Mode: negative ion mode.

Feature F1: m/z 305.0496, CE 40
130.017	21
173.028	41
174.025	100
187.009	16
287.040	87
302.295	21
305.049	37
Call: Tentative formulas, best first: C14H11FN2O3P-, score 0.54. If right, neutral C14H12FN2O3P, [M-H]-. Losses from the precursor: H2O to 287.040. Eluted at 718 s.

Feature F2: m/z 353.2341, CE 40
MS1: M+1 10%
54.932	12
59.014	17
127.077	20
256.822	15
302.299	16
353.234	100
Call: Ion formula C20H33O5-; adduct and structure open. Eluted at 728 s.

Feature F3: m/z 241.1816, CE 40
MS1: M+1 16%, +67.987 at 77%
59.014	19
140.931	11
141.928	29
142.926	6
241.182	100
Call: Ion formula C14H25O3-; adduct and structure open. A better scan would help confirm this. Eluted at 728 s.

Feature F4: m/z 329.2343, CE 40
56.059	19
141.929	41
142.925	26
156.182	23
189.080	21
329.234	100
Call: Tentative composition C18H33O5-. Much of the strong signal is not assigned to this ion. The spectrum may be mixed. Eluted at 708 s.

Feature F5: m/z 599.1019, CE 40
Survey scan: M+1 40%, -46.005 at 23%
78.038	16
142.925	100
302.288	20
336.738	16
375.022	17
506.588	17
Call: Likely inorganic or metal-containing ion. A better scan would help confirm this. Eluted at 726 s.

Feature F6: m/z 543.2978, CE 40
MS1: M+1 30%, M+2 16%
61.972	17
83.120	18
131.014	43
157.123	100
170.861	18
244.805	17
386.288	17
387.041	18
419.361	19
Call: Tentative formulas, best first: C31H43O8-, score 0.39. Eluted at 727 s.

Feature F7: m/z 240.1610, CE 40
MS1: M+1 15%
59.014	27	C2H3O2-
70.030	9	C3H4NO-
75.909	8
96.010	17	C4H2NO2-
97.017	52	C4H3NO2-•
108.036	8
116.929	10
140.931	10
142.925	11
149.113	8
155.880	8
194.830	8
197.155	11	C12H21O2- (HNCO lost)
222.151	52	C13H20NO2- (H2O lost)
235.246	9
240.161	100	precursor
Call: Ion C13H22NO3-, likely [M-H]- of C13H23NO3; structure open. Eluted at 703 s.

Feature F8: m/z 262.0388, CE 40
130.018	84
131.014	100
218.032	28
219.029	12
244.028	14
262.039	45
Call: Likely metal adduct ion. Eluted at 708 s.

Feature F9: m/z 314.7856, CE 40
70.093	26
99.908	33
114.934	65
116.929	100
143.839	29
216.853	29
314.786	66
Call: Likely inorganic or metal-containing ion. Eluted at 722 s.

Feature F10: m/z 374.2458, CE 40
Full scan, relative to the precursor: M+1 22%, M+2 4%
129.903	1
232.110	9	C12H14N3O2-
236.108	1
289.182	2	C18H25O3- (C3H7N3 lost)
290.189	3	C16H24N3O2- (C5H8O lost)
322.987	1
358.212	1
374.246	100	precursor
Call: [M-H]- of C21H33N3O3; best candidate, uncertain: CC(C)(C)C(=O)Nc1cc(NC(=O)C(C)(C)C)cc(NC(=O)C(C)(C)C)c1. Likely class: Benzene and substituted derivatives. Eluted at 715 s.
Ranked candidates for C21H33N3O3 [M-H]-: CC(C)(C)C(=O)Nc1cc(NC(=O)C(C)(C)C)cc(NC(=O)C(C)(C)C)c1, p=0.62; CC(C)(C)C(=O)Nc1ccc(NC(=O)C(C)(C)C)c(NC(=O)C(C)(C)C)c1, p=0.03; not listed, p=0.35

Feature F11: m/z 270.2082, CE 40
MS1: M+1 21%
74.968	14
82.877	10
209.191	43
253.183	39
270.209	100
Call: Ion formula C15H28NO3-; adduct and structure open. A better scan would help confirm this. Eluted at 720 s.

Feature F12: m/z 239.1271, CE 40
59.014	100	C2H3O2-
74.991	7
116.929	20
157.124	76	C9H17O2- (C2H3NaO2 lost)
194.906	11
223.029	54
224.031	6
239.128	9	precursor
Call: Tentative composition C11H20NaO4-. This ion alone may not settle the call. The spectrum may be mixed. Eluted at 729 s.

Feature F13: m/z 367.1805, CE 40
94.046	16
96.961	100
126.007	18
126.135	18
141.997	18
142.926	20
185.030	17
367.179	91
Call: Tentative formulas, best first: C16H31O7S-, score 0.13. The spectrum may be mixed. Eluted at 714 s.

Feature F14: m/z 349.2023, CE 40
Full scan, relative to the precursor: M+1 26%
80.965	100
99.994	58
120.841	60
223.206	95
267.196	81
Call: Tentative composition C20H29O5-. Much of the strong signal is not assigned to this ion. Eluted at 721 s.

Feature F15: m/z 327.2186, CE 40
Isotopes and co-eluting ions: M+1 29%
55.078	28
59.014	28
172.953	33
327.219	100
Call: Tentative composition C18H31O5-. Eluted at 721 s.

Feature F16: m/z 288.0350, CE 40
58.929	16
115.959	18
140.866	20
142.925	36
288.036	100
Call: Likely inorganic or metal-containing ion. Eluted at 714 s.

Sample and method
Organism or sample type: Mus musculus
Acquired on: Thermo Q Exactive HF hybrid Orbitrap
Material: anterior cingulate cortex
Genotype: FMR1 knockout
Sample metadata: sample source: Anterior Cingulate Cortex; treatment: KO; chromatography: Reversed phase; Thermo Hypersil GOLD aQ (100 x 2.1mm,1.9um)
Study: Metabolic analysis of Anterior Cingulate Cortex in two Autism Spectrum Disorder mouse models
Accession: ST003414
